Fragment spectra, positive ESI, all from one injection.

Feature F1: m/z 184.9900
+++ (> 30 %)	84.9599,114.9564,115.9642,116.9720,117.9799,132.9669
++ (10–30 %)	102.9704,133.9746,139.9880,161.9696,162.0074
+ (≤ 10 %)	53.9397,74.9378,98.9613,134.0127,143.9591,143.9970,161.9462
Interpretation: Reads as inorganic or metal-containing ion. Retention time: 860 s.

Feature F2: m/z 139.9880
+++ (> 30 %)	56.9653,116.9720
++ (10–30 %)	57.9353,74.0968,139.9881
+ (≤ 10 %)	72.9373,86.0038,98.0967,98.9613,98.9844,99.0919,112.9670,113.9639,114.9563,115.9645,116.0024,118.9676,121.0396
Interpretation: Reads as inorganic or metal-containing ion. Retention time: 861 s.

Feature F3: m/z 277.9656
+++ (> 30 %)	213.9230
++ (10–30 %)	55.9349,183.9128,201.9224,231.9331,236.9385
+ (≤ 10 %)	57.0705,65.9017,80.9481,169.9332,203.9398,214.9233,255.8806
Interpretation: Reads as inorganic or metal-containing ion. Retention time: 864 s.

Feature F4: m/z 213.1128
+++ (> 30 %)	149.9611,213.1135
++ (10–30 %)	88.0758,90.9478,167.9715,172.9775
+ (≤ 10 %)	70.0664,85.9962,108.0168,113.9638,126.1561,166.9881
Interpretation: Reads as inorganic or metal-containing ion. Retention time: 865 s.

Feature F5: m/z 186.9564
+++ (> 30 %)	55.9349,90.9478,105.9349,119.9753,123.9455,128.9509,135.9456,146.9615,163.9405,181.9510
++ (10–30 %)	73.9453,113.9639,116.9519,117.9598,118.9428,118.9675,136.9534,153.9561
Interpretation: Reads as inorganic or metal-containing ion. Retention time: 865 s.

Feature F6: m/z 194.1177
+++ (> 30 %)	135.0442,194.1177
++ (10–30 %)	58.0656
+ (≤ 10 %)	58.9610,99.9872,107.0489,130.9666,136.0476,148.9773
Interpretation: Fragments: 135.0442 C8H7O2+, 107.0489 C7H7O+, 58.0656 C3H8N+. [M]+ of C11H16NO2; best candidate, uncertain: (4-carboxyphenyl)methyl-trimethylazanium, C[N+](C)(C)Cc1ccc(C(=O)O)cc1. Retention time: 867 s.
Structure candidates for C11H16NO2 [M]+, most likely first: (4-carboxyphenyl)methyl-trimethylazanium, C[N+](C)(C)Cc1ccc(C(=O)O)cc1: 57%; (3-carboxyphenyl)methyl-trimethylazanium, C[N+](C)(C)Cc1cccc(C(=O)O)c1: 6%; other: 37%

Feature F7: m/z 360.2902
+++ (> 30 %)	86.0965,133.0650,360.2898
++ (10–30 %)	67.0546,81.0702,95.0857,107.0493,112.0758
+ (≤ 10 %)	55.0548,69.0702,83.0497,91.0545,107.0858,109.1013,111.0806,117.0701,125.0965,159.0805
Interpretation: Main product ions: 133.0650 C9H9O+, 86.0965 C5H12N+. Tentatively the lipid FA 18:4;O amide of piperidine (C23H37NO2, [M+H]+). Retention time: 867 s.

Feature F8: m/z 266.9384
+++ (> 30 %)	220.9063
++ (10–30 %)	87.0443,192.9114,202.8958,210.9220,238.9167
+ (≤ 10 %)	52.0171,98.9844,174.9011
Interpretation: Reads as inorganic or metal-containing ion. Retention time: 868 s.

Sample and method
MS platform: Q-Exactive plus
Method: MS1 resolution 17K, TOP8
Run type: standard
Material: NIH standard mixture
Dose: concentration level 2
Title: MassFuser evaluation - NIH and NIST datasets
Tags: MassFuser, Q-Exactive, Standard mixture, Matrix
